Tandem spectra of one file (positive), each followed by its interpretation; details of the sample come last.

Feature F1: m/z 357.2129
{"peaks": [[129.1013,100,"C6H13N2O+"],[226.1183,88,"C10H16N3O3+"],[115.0853,47,"C5H11N2O+"],[148.0591,35,"C5H10NO4+"],[198.1244,27],[130.0473,25],[84.0418,25],[210.1593,22,"C11H20N3O+"],[183.1476,21,"C10H19N2O+"],[84.0804,20,"C5H10N+"],[181.1317,15,"C10H17N2O+"],[195.1121,14,"C10H15N2O2+"],[228.1692,12,"C11H22N3O2+"],[294.1854,12],[102.0525,11],[339.2010,11,"C16H27N4O4+"],[342.2502,10],[86.0928,9],[227.1217,9],[197.1267,9,"C10H17N2O2+"],[197.1657,8],[143.1163,8,"C7H15N2O+"]]}
C16H29N4O5+; most likely C16H28N4O5 as [M+H]+. No structure assigned. Elutes at 2.8 min.
Structure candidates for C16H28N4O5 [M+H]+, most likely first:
  Pro-Gln-Ile, CCC(C)C(NC(=O)C(CCC(N)=O)NC(=O)C1CCCN1)C(=O)O (0.16)
  something else (0.84)

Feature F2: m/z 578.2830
{"peaks": [[229.1534,100,"C11H21N2O3+"],[376.1871,51],[185.0923,35,"C8H13N2O3+"],[332.1290,35],[331.1611,31],[203.1037,26],[514.2903,25],[268.1263,25,"C12H18N3O4+"],[428.2158,25],[350.1380,24,"C13H24N3O6S+"],[312.1931,22],[267.1329,21,"C13H19N2O4+"],[217.1313,21,"C13H17N2O+"],[226.1166,15,"C10H16N3O3+"],[575.2834,15],[183.1479,13,"C10H19N2O+"],[245.1290,12],[181.0967,12,"C9H13N2O2+"],[260.0754,11],[213.0878,11],[259.0729,11],[311.8098,11]]}
C24H44N5O9S+; most likely C24H43N5O9S as [M+H]+. No structure assigned. Elutes at 2.4 min.

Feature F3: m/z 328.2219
{"peaks": [[229.1537,100,"C11H21N2O3+"],[116.0701,32,"C5H10NO2+"],[129.1009,23,"C6H13N2O+"],[183.1484,22,"C10H19N2O+"],[230.1591,17],[98.0595,14,"C5H8NO+"],[120.0801,14,"C8H10N+"],[169.1296,13],[215.1346,10],[130.0476,10],[84.0813,9,"C5H10N+"],[86.0944,9],[226.1498,7],[197.0672,7],[155.0916,7],[175.0857,7,"C10H11N2O+"],[166.0910,6],[211.1475,6],[224.1068,6],[185.1647,6,"C10H21N2O+"],[140.0713,6,"C7H10NO2+"],[87.1031,6]]}
Tentative composition C16H30N3O4+. Elutes at 2.6 min.
Structure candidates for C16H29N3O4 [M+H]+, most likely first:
  Diprotin B, CC(C)CC(NC(=O)C1CCCN1C(=O)C(N)C(C)C)C(=O)O (0.20)
  CCC(C)C(NC(=O)C1CCCN1C(=O)C(N)C(C)C)C(=O)O (0.10)
  Val-Leu-Pro, CC(C)CC(NC(=O)C(N)C(C)C)C(=O)N1CCCC1C(=O)O (0.06)
  Val-Ile-Pro, CCC(C)C(NC(=O)C(N)C(C)C)C(=O)N1CCCC1C(=O)O (0.03)
  something else (0.61)

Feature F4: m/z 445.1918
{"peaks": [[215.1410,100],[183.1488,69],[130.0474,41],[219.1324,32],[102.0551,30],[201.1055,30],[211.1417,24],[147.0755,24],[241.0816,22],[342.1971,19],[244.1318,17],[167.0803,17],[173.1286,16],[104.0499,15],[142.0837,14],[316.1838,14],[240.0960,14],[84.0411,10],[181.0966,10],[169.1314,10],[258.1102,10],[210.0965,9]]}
Fragments with one fitting formula: 104.0499 C7H6N+, 102.0551 C4H8NO2+. Elutes at 2.4 min.

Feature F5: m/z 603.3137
{"peaks": [[244.1287,100,"C10H18N3O4+"],[603.3170,21,"C29H43N6O8+ precursor"],[197.1279,21,"C10H17N2O2+"],[245.1306,14],[169.1327,12,"C9H17N2O+"],[147.0749,12,"C5H11N2O3+"],[407.1926,9],[136.0744,8,"C8H10NO+"],[233.1288,8,"C13H17N2O2+"],[227.1019,7],[261.1215,5,"C14H17N2O3+"],[504.2453,5],[360.1899,4,"C19H26N3O4+"]]}
Likely CC(C)C(N)C(=O)N1CCCC1C(=O)NC(Cc1ccc(O)cc1)C(=O)N1CCCC1C(=O)NC(CCC(N)=O)C(=O)O or a close isomer (C29H42N6O8, [M+H]+). Elutes at 2.8 min.
Structure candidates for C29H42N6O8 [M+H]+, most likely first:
  CC(C)C(N)C(=O)N1CCCC1C(=O)NC(Cc1ccc(O)cc1)C(=O)N1CCCC1C(=O)NC(CCC(N)=O)C(=O)O (0.80)
  something else (0.20)

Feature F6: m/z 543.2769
{"peaks": [[373.1703,100,"C15H25N4O7+"],[226.1168,71,"C10H16N3O3+"],[356.1447,39],[187.0702,37],[259.0901,32,"C10H15N2O6+"],[276.1148,27,"C5H18N5O8+"],[247.1245,23],[203.1037,22,"C9H11N6+"],[230.1164,21,"C14H16NO2+"],[213.0866,20],[86.0976,19],[198.1208,19],[229.1558,19],[258.1085,17],[244.1298,17],[245.1338,15,"C8H17N6O3+"],[217.0806,14],[227.1015,14],[130.0635,14,"C9H8N+"],[148.0551,14],[374.1769,14,"C17H28NO8+"],[110.0717,13,"C5H8N3+"]]}
C23H39N6O9+; most likely C23H38N6O9 as [M+H]+. No structure assigned. This scan alone may not settle the call. Elutes at 2.4 min.

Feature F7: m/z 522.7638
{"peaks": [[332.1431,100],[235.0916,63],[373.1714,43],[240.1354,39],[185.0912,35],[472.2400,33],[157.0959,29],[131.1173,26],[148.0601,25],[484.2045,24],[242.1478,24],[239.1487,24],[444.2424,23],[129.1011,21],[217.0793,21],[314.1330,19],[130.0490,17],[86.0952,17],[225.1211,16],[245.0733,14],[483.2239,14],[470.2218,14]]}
Fragments with one fitting formula: 130.0490 C5H8NO3+, 86.0952 C5H12N+. Often a marker: 86.0952 (leucine or isoleucine immonium); isomers are possible. Elutes at 2.5 min.

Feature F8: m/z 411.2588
{"peaks": [[213.1229,100,"C10H17N2O3+"],[214.1265,11],[171.1489,10,"C9H19N2O+"],[116.0665,10]]}
Likely CC(C)C(N)C(=O)NC(C(=O)N1CCCC1C(=O)N1CCCC1C(=O)O)C(C)C or a close isomer (C20H34N4O5, [M+H]+). Class: Polypeptides. Elutes at 2.4 min.
Structure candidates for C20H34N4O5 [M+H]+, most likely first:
  CC(C)C(N)C(=O)NC(C(=O)N1CCCC1C(=O)N1CCCC1C(=O)O)C(C)C (0.76)
  something else (0.24)

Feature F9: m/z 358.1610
{"peaks": [[181.0596,100,"C8H9N2O3+"],[201.1249,25],[139.0506,20,"C6H7N2O2+"],[110.0719,20],[132.0985,16],[86.0924,16],[199.0706,14,"C8H11N2O4+"],[227.0673,14],[156.0841,12],[229.1198,11],[264.1050,10,"C10H18NO7+"],[209.0572,10],[169.0605,10,"C7H9N2O3+"],[209.0909,10,"C10H13N2O3+"],[155.1179,10,"C8H15N2O+"],[229.0906,9],[130.0813,9],[267.1057,9],[129.0993,9],[175.1079,8,"C7H15N2O3+"],[155.0825,8],[187.1066,8,"C8H15N2O3+"]]}
Tentative composition C15H24N3O7+. This scan alone may not settle the call. Elutes at 2.6 min.

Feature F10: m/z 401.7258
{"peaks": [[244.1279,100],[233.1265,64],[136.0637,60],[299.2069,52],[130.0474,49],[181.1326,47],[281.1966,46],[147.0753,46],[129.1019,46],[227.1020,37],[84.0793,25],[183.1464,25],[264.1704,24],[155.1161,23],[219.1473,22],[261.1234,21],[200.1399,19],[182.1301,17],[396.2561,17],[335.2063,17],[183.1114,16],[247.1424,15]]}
Fragments with one fitting formula: 84.0793 C5H10N+. Often a marker: 84.0793 (lysine or pipecolate immonium); isomers are possible. Elutes at 2.6 min.

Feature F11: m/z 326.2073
{"peaks": [[183.1492,100,"C10H19N2O+"],[116.0690,44,"C5H10NO2+"],[129.1002,14,"C6H13N2O+"],[229.1539,13,"C11H21N2O3+"],[93.0436,10,"C5H5N2+"],[86.0943,9],[170.0560,8,"C6H8N3O3+"],[164.0731,8],[163.0998,8],[97.9966,7],[211.1015,7],[323.1580,7],[85.0832,7],[114.0902,7,"C6H12NO+"],[130.0463,7],[192.0885,7],[176.1055,6,"C11H14NO+"],[113.0699,6,"C5H9N2O+"],[105.0594,6],[213.0813,6],[143.1365,6],[212.1222,5]]}
Tentative composition C16H28N3O4+. Elutes at 2.4 min.
Structure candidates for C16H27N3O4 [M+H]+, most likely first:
  Pro-Ile-Pro, CCC(C)C(NC(=O)C1CCCN1)C(=O)N1CCCC1C(=O)O (0.19)
  Pro-Leu-Pro, CC(C)CC(NC(=O)C1CCCN1)C(=O)N1CCCC1C(=O)O (0.15)
  something else (0.66)

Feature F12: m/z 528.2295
{"peaks": [[203.1016,100,"C8H15N2O4+"],[204.1068,11],[201.1236,11,"C9H17N2O3+"],[286.1426,7,"C17H20NO3+"],[129.1027,4,"C6H13N2O+"]]}
Tentative composition C22H34N5O10+. This scan alone may not settle the call. Elutes at 2.4 min.

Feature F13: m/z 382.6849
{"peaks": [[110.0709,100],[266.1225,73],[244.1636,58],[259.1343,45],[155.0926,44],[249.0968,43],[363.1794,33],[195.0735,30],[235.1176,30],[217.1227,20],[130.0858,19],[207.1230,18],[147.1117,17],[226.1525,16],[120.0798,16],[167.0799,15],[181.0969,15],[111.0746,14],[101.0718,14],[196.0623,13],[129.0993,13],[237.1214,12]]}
Fragments with one fitting formula: 101.0718 C4H9N2O+. Elutes at 2.7 min.

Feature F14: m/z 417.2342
{"peaks": [[159.0750,100,"C6H11N2O3+"],[187.0703,60,"C7H11N2O4+"],[86.0953,32,"C5H12N+"],[197.1284,28,"C10H17N2O2+"],[141.0652,25,"C6H9N2O2+"],[231.1682,22,"C11H23N2O3+"],[102.0563,20],[215.1416,14,"C15H19O+"],[84.0439,14,"C4H6NO+"],[215.1170,11,"C13H15N2O+"],[142.0490,11,"C6H8NO3+"],[201.1236,10,"C9H17N2O3+"],[124.0404,8],[229.1138,7,"C5H17N4O6+"],[188.0761,7],[157.0977,7,"C7H13N2O2+"],[274.1261,7,"C12H20NO6+"],[96.0434,6,"C5H6NO+"],[129.0994,6],[254.1507,6],[171.1155,6,"C13H15+"],[155.1150,6]]}
C18H33N4O7+; most likely C18H32N4O7 as [M+H]+. No structure assigned. Elutes at 2.5 min.

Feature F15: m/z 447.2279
{"peaks": [[183.1488,100,"C10H19N2O+"],[350.1323,77],[104.0518,50,"C4H10NS+"],[211.1424,40,"C11H19N2O2+"],[201.1055,34,"C9H17N2OS+"],[316.1819,30,"C18H26N3S+"],[215.1396,29,"C10H19N2O3+"],[130.0490,26,"C5H8NO3+"],[342.1855,26,"C16H28N3O3S+"],[184.1532,21],[219.1371,18,"C14H19O2+"],[147.0752,17,"C5H11N2O3+"],[317.1907,17],[229.0980,16],[351.1335,16],[306.1032,15],[322.1812,15,"C18H28NO2S+"],[253.0784,14],[405.1698,14],[227.1024,13,"C10H15N2O4+"],[110.0737,13],[182.0591,12]]}
C19H35N4O6S+; most likely C19H34N4O6S as [M+H]+. No structure assigned. This scan alone may not settle the call. Elutes at 2.4 min.

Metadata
Organism: Staphylococcus aureus
MS platform: impact
This injection: medium: RPMI + 10% LB; time: 3.5 h; strain: LAC; method: positive polarity, MS2
Title: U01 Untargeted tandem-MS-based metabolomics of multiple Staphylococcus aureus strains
